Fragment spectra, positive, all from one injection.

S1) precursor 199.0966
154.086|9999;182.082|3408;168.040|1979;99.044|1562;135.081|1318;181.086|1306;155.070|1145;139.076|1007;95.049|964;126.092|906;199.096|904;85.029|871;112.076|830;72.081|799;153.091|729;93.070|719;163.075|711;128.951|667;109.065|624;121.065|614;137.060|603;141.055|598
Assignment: Composition C10H15O4+; not identified further. This scan alone may not settle the call. Some main peaks are unassigned, so the spectrum may be mixed. Elutes at 0.7 min.

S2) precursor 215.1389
116.071|9999 "C5H10NO2+ loss of C5H9NO";72.081|6088 "C4H10N+ loss of C6H9NO3";215.139|2685 "C10H19N2O3+ precursor";70.065|1577 "C4H8N+ loss of C6H11NO3";170.081|1529 "C8H12NO3+ loss of C2H7N";151.075|1330 "C9H11O2+ loss of CH8N2O";155.070|1317 "C8H11O3+ loss of C2H8N2";198.077|1203;169.050|1097;196.097|1066;152.071|948 "C8H10NO2+ loss of C2H9NO";55.055|875 "C4H7+ loss of C6H12N2O3";107.086|829 "C8H11+ loss of C2H8N2O3";99.044|810 "C5H7O2+ loss of C5H12N2O";95.049|788 "C6H7O+ loss of C4H12N2O2";109.065|776 "C7H9O+ loss of C3H10N2O2";98.060|756 "C5H8NO+ loss of C5H11NO2";197.082|732;124.076|671 "C7H10NO+ loss of C3H9NO2";142.087|668 "C7H12NO2+ loss of C3H7NO";81.034|665 "C5H5O+ loss of C5H14N2O2";123.044|638 "C7H7O2+ loss of C3H12N2O"
Assignment: [M+H]+ of C10H18N2O3; a weak lead is Valylproline, CC(C)C(N)C(=O)N1CCCC1C(=O)O or something close to it. Class: Carboxylic acids and derivatives. (p = 0.52). Elutes at 0.6 min.
Ranked candidates for C10H18N2O3 [M+H]+: Valylproline, CC(C)C(N)C(=O)N1CCCC1C(=O)O (52%); other (48%)

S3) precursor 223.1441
223.144|9999 "C12H19N2O2+ precursor";123.092|3088 "C7H11N2+ loss of C5H8O2";206.093|2355;101.060|2347 "C5H9O2+ loss of C7H10N2";178.086|1980 "C10H12NO2+ loss of C2H7N";138.067|1232;55.055|1224 "C4H7+ loss of C8H12N2O2";172.952|1169;87.044|1159 "C4H7O2+ loss of C8H12N2";137.108|1083 "C8H13N2+ loss of C4H6O2";178.098|1039;125.071|929 "C6H9N2O+ loss of C6H10O";154.942|869;124.076|754 "C7H10NO+ loss of C5H9NO";206.081|646;206.118|499 "C12H16NO2+ loss of NH3";83.049|485 "C5H7O+ loss of C7H12N2O";81.034|458 "C5H5O+ loss of C7H14N2O";207.113|417 "C11H15N2O2+ loss of CH4";136.931|416;120.081|383 "C8H10N+ loss of C4H9NO2";177.066|376
Assignment: Ion formula probably C12H19N2O2+. (p = 0.78). Elutes at 0.6 min.

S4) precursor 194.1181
194.118|9999 "C11H16NO2+ precursor";89.060|2793;188.925|1505;172.952|1427;87.044|1221 "C4H7O2+ loss of C7H9N";170.914|1182;96.044|932 "C5H6NO+ loss of C6H10O";178.086|849 "C10H12NO2+ loss of CH4";154.942|710;133.086|660;150.091|366 "C9H12NO+ loss of C2H4O";148.112|359 "C10H14N+ loss of CH2O2";136.931|302;122.097|296 "C8H12N+ loss of C3H4O2";176.071|262;190.963|252;73.029|235 "C3H5O2+ loss of C8H11N";80.050|221 "C5H6N+ loss of C6H10O2";149.060|202 "C9H9O2+ loss of C2H7N";177.102|200;88.047|199;176.107|188 "C11H14NO+ loss of H2O"
Assignment: Ion formula probably C11H16NO2+. (p = 0.57). Elutes at 0.7 min.

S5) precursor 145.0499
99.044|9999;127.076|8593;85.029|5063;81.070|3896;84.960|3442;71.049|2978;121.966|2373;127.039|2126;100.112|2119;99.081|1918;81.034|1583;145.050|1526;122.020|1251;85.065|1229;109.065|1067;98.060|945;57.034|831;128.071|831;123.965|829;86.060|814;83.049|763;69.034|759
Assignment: Ion formula probably C6H9O4+. Elutes at 0.7 min.

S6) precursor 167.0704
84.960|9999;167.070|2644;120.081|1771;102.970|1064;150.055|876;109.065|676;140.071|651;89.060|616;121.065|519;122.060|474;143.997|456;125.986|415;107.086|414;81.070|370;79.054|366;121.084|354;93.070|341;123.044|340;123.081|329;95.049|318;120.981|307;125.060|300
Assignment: Fragments with one fitting formula: 121.065 C8H9O+, 109.065 C7H9O+, 89.060 C4H9O2+. Elutes at 0.7 min.

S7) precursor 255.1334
255.133|9999 "C12H19N2O4+ precursor";167.086|5566;87.044|3652 "C4H7O2+ loss of C8H12N2O2";89.060|2666 "C4H9O2+ loss of C8H10N2O2";237.123|2484 "C12H17N2O3+ loss of H2O";219.113|2123 "C12H15N2O2+ loss of 2 H2O";133.086|1704 "C6H13O3+ loss of C6H6N2O";239.149|1505;238.107|1321 "C12H16NO4+ loss of NH3";81.034|1280 "C5H5O+ loss of C7H14N2O3";210.077|1272 "C10H12NO4+ loss of C2H7N";70.065|1250 "C4H8N+ loss of C8H11NO4";140.108|1140 "C8H14NO+ loss of C4H5NO3";238.118|1101;127.039|1045 "C6H7O3+ loss of C6H12N2O";140.035|1032 "C6H6NO3+ loss of C6H13NO";237.087|988;137.060|906 "C8H9O2+ loss of C4H10N2O2";191.118|864 "C11H15N2O+ loss of CH2O2 + H2O";101.060|861 "C5H9O2+ loss of C7H10N2O2";192.113|834;238.071|797
Assignment: Composition C12H19N2O4+; not identified further. Class: Carboxylic acids and derivatives. This scan alone may not settle the call. (p = 0.92). Elutes at 0.7 min.

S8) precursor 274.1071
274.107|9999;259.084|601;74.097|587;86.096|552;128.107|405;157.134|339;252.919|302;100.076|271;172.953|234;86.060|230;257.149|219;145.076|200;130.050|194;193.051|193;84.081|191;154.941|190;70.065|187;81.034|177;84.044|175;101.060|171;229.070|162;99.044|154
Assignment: Ranked ion formulas (unconfirmed): C15H16NO4+, score 0.58. Top candidate: [M+H]+ of C15H15NO4. Under C15H16NO4+: main product ions: 193.051 C10H9O4+, 130.050 C5H8NO3+, 101.060 C5H9O2+, 100.076 C5H10NO+, 99.044 C5H7O2+, 86.060 C4H8NO+, 84.081 C5H10N+, 84.044 C4H6NO+, 81.034 C5H5O+, 70.065 C4H8N+. Elutes at 0.6 min.

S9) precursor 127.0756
85.028|9999 "C4H5O2+ loss of C3H6";81.070|6899 "C6H9+ loss of CH2O2";127.076|3974 "C7H11O2+ precursor";81.034|2145 "C5H5O+ loss of C2H6O";83.049|1985 "C5H7O+ loss of C2H4O";79.054|1673 "C6H7+ loss of CH4O2";109.029|1643;109.065|1611 "C7H9O+ loss of H2O";85.065|1511 "C5H9O+ loss of C2H2O";82.065|1433;111.044|1357 "C6H7O2+ loss of CH4";57.034|1234 "C3H5O+ loss of C4H6O";71.049|1229 "C4H7O+ loss of C3H4O";84.960|1083;100.024|807;96.044|773;110.060|731;108.044|644;69.034|627 "C4H5O+ loss of C3H6O";55.055|618 "C4H7+ loss of C3H4O2";86.993|600;55.018|531 "C3H3O+ loss of C4H8O"
Assignment: Likely formula C7H10O2 ([M+H]+, ion C7H11O2+). (p = 0.76). Elutes at 0.6 min.
Ranked candidates for C7H10O2 [M+H]+: 2-oxohept-3-enal, CCCC=CC(=O)C=O (4%); 5-propylfuran-3-one, CCCC1=CC(=O)CO1 (4%); 2-propylbut-2-enedial, CCCC(C=O)=CC=O (4%); 4-oxohept-2-enal, CCCC(=O)C=CC=O (4%); other (84%)

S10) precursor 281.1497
136.076|9999 "C8H10NO+ loss of C6H11NO3";72.081|3567 "C4H10N+";281.149|3430 "C14H21N2O4+ precursor";118.086|1809 "C5H12NO2+ loss of C9H9NO2";101.060|1242 "C5H9O2+ loss of C9H12N2O2";237.087|1202 "C11H13N2O4+ loss of C3H8";209.092|906 "C10H13N2O3+ loss of C4H8O";123.044|850 "C7H7O2+ loss of C7H14N2O2";137.079|839;87.044|730 "C4H7O2+ loss of C10H14N2O2";165.055|701 "C9H9O3+ loss of C5H12N2O";182.081|687 "C9H12NO3+ loss of C5H9NO";119.049|634 "C8H7O+ loss of C6H14N2O3";264.122|630 "C14H18NO4+ loss of NH3";55.055|498 "C4H7+";191.082|443 "C10H11N2O2+ loss of C4H10O2";141.066|439 "C6H9N2O2+ loss of C8H12O2";120.081|438 "C8H10N+ loss of C6H11NO4";236.129|389;89.060|384;121.065|378;236.091|374
Assignment: [M+H]+ of C14H20N2O4; a weak lead is Val-Tyr, CC(C)C(N)C(=O)NC(Cc1ccc(O)cc1)C(=O)O or something close to it. Class: Carboxylic acids and derivatives. (p = 0.65). Elutes at 0.6 min.
Ranked candidates for C14H20N2O4 [M+H]+: Val-Tyr, CC(C)C(N)C(=O)NC(Cc1ccc(O)cc1)C(=O)O (21%); Tyrosyl-Valine, CC(C)C(NC(=O)C(N)Cc1ccc(O)cc1)C(=O)O (5%); other (74%)

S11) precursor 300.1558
300.156|9999 "C13H22N3O5+ precursor";89.060|2763 "C4H9O2+";156.102|2710 "C8H14NO2+ loss of C5H8N2O3";282.146|1759 "C13H20N3O4+ loss of H2O";86.096|1346 "C5H12N+";87.044|1251 "C4H7O2+";133.086|1086 "C6H13O3+ loss of C7H9N3O2";70.065|914 "C4H8N+";182.093|815 "C8H12N3O2+ loss of C5H10O3";144.102|793 "C7H14NO2+ loss of C6H8N2O3";126.092|728 "C7H12NO+ loss of C6H10N2O4";72.081|651 "C4H10N+";154.098|635 "C7H12N3O+ loss of C6H10O4";81.034|615 "C5H5O+";283.176|595;101.060|588 "C5H9O2+ loss of C8H13N3O3";84.081|536 "C5H10N+";236.092|519 "C12H14NO4+ loss of CH8N2O";284.092|495;55.055|494 "C4H7+";184.134|453 "C10H18NO2+ loss of C3H4N2O3";116.071|450 "C5H10NO2+ loss of C8H12N2O3"
Assignment: Likely formula C13H21N3O5 ([M+H]+, ion C13H22N3O5+). This scan alone may not settle the call. (p = 0.78). Elutes at 0.7 min.

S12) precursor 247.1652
142.087|9999 "C7H12NO2+ loss of C4H11NO2";184.097|5776 "C9H14NO3+ loss of C2H9NO";124.076|4794 "C7H10NO+ loss of C4H13NO3";156.102|2225 "C8H14NO2+ loss of C3H9NO2";184.043|1593;202.108|1422 "C9H16NO4+ loss of C2H7N";104.053|1302;230.048|1124;138.092|861 "C8H12NO+ loss of C3H11NO3";143.090|787;86.096|759 "C5H12N+ loss of C6H11NO4";166.086|623 "C9H12NO2+ loss of C2H11NO2";56.050|607 "C3H6N+ loss of C8H17NO4";185.101|538;201.124|531 "C9H17N2O3+ loss of C2H6O";96.081|529 "C6H10N+ loss of C5H13NO4";143.071|513 "C7H11O3+ loss of C4H12N2O";125.060|485 "C7H9O2+ loss of C4H14N2O2";97.065|475 "C6H9O+ loss of C5H14N2O3";132.102|473 "C6H14NO2+ loss of C5H9NO2";102.037|377;141.103|368
Assignment: Ion formula probably C11H23N2O4+. (p = 0.78). Elutes at 0.6 min.

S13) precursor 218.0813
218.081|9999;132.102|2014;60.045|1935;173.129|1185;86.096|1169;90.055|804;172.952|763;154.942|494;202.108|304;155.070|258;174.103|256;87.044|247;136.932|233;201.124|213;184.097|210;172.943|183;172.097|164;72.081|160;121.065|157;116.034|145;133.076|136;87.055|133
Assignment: Composition C12H12NO3+; not identified further. Another ion of the same compound would help confirm this. Elutes at 0.6 min.

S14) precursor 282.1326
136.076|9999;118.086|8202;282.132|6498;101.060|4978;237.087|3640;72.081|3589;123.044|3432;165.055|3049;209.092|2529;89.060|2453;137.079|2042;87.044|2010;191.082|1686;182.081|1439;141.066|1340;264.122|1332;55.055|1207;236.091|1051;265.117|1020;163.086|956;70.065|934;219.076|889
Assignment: Mass differences fit H2O to 264.122, C2H6O to 236.091, C6H10O4 to 136.076. Fragments with one fitting formula: 163.086 C9H11N2O+, 136.076 C8H10NO+, 123.044 C7H7O2+, 118.086 C5H12NO2+, 101.060 C5H9O2+, 89.060 C4H9O2+, 87.044 C4H7O2+, 72.081 C4H10N+, 70.065 C4H8N+, 55.055 C4H7+. Possible markers: 136.076 (tyrosine immonium), 89.060 (polyethylene glycol unit). Elutes at 0.6 min.

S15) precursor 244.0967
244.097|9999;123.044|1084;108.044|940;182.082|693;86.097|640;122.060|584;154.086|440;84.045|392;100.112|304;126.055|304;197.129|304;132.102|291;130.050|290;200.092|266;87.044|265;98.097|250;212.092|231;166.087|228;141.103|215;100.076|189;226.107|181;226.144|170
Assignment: Ion formula probably C14H14NO3+. Elutes at 0.6 min.

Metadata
Organism or sample type: Homo sapiens
Mass spectrometer: Q Exactive
Study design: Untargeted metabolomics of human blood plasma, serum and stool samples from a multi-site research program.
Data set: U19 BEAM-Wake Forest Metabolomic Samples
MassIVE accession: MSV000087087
